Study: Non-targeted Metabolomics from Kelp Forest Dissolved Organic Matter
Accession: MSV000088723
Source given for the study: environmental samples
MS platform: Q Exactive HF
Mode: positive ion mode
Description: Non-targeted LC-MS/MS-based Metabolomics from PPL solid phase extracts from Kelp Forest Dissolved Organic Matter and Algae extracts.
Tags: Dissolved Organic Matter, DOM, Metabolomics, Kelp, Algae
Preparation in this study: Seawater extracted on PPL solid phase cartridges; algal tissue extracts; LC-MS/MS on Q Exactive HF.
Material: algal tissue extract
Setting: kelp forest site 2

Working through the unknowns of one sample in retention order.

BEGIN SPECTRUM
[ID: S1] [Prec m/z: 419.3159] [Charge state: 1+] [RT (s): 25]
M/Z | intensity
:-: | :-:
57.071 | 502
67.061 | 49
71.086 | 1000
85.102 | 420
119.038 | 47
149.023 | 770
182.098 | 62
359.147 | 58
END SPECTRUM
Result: Ion C26H43O4+, likely [M+H]+ of C26H42O4; structure open. Likely class: Benzene and substituted derivatives.
Possible structures for C26H42O4 [M+H]+ (probability): Diisononyl phthalate, CC(C)CCCCCCOC(=O)c1ccccc1C(=O)OCCCCCCC(C)C 0.30; Bis(3,5,5-trimethylhexyl) phthalate, CC(CCOC(=O)c1ccccc1C(=O)OCCC(C)CC(C)(C)C)CC(C)(C)C 0.05; bis(2,4-dimethylheptyl) benzene-1,2-dicarboxylate, CCCC(C)CC(C)COC(=O)c1ccccc1C(=O)OCC(C)CC(C)CCC 0.03; not listed 0.62
Peak assignments: 57.071 C4H9+; 71.086 C5H11+; 85.102 C6H13+; 149.023 C8H5O3+

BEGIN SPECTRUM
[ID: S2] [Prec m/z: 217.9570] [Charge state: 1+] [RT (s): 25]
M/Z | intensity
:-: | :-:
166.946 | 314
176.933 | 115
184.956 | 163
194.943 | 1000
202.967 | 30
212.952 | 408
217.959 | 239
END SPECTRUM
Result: Reads as inorganic or metal-containing ion.

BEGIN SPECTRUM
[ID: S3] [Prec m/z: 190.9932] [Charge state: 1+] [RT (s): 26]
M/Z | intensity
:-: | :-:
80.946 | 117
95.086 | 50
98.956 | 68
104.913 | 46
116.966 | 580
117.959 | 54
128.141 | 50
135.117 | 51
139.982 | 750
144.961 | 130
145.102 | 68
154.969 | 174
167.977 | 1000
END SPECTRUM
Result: Reads as inorganic or metal-containing ion.

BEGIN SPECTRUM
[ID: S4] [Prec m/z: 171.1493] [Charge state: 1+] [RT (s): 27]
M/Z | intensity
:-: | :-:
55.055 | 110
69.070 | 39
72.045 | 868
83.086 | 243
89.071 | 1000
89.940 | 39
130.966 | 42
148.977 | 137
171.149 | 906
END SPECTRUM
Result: Ion C9H19N2O+, likely [M+H]+ of C9H18N2O; structure open.
Possible structures for C9H18N2O [M+H]+ (probability): 3-Cyclohexyl-1,1-dimethylurea, CN(C)C(=O)NC1CCCCC1 0.14; not listed 0.86
Peak assignments: 55.055 C4H7+ (C5H12N2O lost); 72.045 C3H6NO+ (C6H13N lost); 83.086 C6H11+ (C3H8N2O lost); 89.071 C3H9N2O+ (C6H10 lost); 171.149 C9H19N2O+ precursor

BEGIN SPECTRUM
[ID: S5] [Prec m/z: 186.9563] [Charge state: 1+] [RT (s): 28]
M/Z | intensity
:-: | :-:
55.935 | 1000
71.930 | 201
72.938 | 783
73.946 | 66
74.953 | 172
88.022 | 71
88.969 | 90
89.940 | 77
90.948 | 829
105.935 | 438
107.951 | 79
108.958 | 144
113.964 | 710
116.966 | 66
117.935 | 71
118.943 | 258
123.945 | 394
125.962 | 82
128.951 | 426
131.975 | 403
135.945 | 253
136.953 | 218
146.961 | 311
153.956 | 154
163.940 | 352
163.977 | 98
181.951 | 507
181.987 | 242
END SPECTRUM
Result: Reads as inorganic or metal-containing ion.

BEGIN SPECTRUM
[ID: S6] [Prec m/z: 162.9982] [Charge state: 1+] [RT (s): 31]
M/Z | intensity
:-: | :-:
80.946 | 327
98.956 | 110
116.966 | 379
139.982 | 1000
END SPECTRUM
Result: Reads as inorganic or metal-containing ion.

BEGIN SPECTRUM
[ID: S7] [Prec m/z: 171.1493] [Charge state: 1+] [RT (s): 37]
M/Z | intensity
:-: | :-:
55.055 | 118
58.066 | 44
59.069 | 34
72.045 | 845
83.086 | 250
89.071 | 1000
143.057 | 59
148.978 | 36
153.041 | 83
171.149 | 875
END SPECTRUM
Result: Ion C9H19N2O+, likely [M+H]+ of C9H18N2O; structure open.
Possible structures for C9H18N2O [M+H]+ (probability): 3-Cyclohexyl-1,1-dimethylurea, CN(C)C(=O)NC1CCCCC1 0.14; not listed 0.86
Peak assignments: 55.055 C4H7+ (C5H12N2O lost); 58.066 C3H8N+ (C6H11NO lost); 72.045 C3H6NO+ (C6H13N lost); 83.086 C6H11+ (C3H8N2O lost); 89.071 C3H9N2O+ (C6H10 lost); 171.149 C9H19N2O+ precursor

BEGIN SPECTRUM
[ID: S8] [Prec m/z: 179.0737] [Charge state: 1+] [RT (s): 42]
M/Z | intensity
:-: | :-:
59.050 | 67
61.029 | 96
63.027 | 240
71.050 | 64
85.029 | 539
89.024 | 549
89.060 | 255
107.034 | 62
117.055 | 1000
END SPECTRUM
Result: Ion C7H15O3S+, likely [M]+ of C7H15O3S; structure open.
Possible structures for C7H15O3S [M]+ (probability): 4-dimethylsulfonio-2-methoxybutyrate, COC(CC[S+](C)C)C(=O)O 0.21; COC(=O)C(O)CC[S+](C)C (in silico) 0.16; not listed 0.63
Peak assignments: 59.050 C3H7O+ (C4H8O2S lost); 61.029 C2H5O2+ (C5H10OS lost); 63.027 C2H7S+ (C5H8O3 lost); 71.050 C4H7O+ (C3H8O2S lost); 85.029 C4H5O2+ (C3H10OS lost); 89.024 C3H5O3+ (C4H10S lost); 89.060 C4H9O2+ (C3H6OS lost); 117.055 C5H9O3+ (C2H6S lost)

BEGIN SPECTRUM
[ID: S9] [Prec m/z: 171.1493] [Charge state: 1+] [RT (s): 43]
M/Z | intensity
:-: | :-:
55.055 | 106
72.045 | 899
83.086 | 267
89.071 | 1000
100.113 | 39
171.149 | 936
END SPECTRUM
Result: Ion C9H19N2O+, likely [M+H]+ of C9H18N2O; structure open.
Possible structures for C9H18N2O [M+H]+ (probability): 3-Cyclohexyl-1,1-dimethylurea, CN(C)C(=O)NC1CCCCC1 0.14; not listed 0.86
Peak assignments: 55.055 C4H7+ (C5H12N2O lost); 72.045 C3H6NO+ (C6H13N lost); 83.086 C6H11+ (C3H8N2O lost); 89.071 C3H9N2O+ (C6H10 lost); 171.149 C9H19N2O+ precursor

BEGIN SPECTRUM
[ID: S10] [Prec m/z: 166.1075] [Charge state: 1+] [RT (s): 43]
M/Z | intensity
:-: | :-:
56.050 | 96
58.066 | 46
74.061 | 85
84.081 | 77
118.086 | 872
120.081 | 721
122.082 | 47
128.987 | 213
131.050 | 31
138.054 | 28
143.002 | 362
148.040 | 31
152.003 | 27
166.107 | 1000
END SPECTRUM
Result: Ion C6H16NO4+, likely [M+H]+ of C6H15NO4; structure open.

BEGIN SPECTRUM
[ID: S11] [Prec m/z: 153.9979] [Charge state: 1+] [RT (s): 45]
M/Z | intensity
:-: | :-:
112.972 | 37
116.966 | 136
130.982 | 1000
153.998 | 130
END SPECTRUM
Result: Reads as inorganic or metal-containing ion.

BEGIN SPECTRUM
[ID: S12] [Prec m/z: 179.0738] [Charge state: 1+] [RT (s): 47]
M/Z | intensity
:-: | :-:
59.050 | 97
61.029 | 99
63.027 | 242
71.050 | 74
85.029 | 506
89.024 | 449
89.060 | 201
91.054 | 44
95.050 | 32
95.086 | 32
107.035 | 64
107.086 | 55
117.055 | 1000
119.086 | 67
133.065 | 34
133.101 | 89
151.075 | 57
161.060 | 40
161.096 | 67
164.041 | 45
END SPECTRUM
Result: Ion C7H15O3S+, likely [M]+ of C7H15O3S; structure open.
Possible structures for C7H15O3S [M]+ (probability): 4-dimethylsulfonio-2-methoxybutyrate, COC(CC[S+](C)C)C(=O)O 0.21; COC(=O)C(O)CC[S+](C)C (in silico) 0.16; not listed 0.63
Peak assignments: 59.050 C3H7O+ (C4H8O2S lost); 61.029 C2H5O2+ (C5H10OS lost); 63.027 C2H7S+ (C5H8O3 lost); 71.050 C4H7O+ (C3H8O2S lost); 85.029 C4H5O2+ (C3H10OS lost); 89.024 C3H5O3+ (C4H10S lost); 89.060 C4H9O2+ (C3H6OS lost); 91.054 C7H7+ (H8O3S lost); 117.055 C5H9O3+ (C2H6S lost)

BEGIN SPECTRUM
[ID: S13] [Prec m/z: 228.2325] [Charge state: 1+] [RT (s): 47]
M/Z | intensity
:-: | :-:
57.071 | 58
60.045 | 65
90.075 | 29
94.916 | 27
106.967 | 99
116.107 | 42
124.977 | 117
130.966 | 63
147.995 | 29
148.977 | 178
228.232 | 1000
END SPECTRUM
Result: Ion formula C14H30NO+; adduct and structure open. A better scan would help confirm this.

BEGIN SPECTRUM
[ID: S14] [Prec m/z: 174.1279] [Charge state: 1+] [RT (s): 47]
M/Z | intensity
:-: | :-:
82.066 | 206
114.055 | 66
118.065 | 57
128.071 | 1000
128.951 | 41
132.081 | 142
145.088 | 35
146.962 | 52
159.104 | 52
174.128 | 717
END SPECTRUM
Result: Ion formula C12H16N+; adduct and structure open. A better scan would help confirm this.

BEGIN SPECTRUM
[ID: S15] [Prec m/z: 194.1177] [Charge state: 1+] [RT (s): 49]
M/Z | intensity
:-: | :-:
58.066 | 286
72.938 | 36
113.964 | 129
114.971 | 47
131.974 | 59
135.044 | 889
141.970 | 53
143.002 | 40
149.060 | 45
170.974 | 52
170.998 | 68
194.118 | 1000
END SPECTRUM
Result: Ion formula C11H16NO2+; adduct and structure open. A better scan would help confirm this.
Peak assignments: 58.066 C3H8N+ (C8H8O2 lost); 135.044 C8H7O2+ (C3H9N lost); 149.060 C9H9O2+ (C2H7N lost); 194.118 C11H16NO2+ precursor

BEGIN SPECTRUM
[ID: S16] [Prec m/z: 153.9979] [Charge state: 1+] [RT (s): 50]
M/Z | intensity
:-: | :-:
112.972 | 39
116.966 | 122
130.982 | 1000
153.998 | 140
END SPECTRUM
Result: Reads as inorganic or metal-containing ion.

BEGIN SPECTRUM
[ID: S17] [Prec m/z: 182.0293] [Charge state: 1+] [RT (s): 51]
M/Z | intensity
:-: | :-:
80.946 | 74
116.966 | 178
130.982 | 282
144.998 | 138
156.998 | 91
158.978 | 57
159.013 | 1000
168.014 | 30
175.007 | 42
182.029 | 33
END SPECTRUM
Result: Reads as inorganic or metal-containing ion. A better scan would help confirm this.

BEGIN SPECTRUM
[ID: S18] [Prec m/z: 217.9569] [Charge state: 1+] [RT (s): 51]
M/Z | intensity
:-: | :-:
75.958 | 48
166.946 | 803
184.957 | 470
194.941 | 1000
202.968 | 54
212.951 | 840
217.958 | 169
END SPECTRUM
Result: Reads as inorganic or metal-containing ion.

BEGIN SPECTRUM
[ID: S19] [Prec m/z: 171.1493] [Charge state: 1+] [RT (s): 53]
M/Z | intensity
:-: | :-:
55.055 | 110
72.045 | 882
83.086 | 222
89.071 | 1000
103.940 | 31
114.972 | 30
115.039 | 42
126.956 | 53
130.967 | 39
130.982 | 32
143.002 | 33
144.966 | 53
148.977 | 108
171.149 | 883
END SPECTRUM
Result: Ion C9H19N2O+, likely [M+H]+ of C9H18N2O; structure open.
Possible structures for C9H18N2O [M+H]+ (probability): 3-Cyclohexyl-1,1-dimethylurea, CN(C)C(=O)NC1CCCCC1 0.14; not listed 0.86
Peak assignments: 55.055 C4H7+ (C5H12N2O lost); 72.045 C3H6NO+ (C6H13N lost); 83.086 C6H11+ (C3H8N2O lost); 89.071 C3H9N2O+ (C6H10 lost); 171.149 C9H19N2O+ precursor
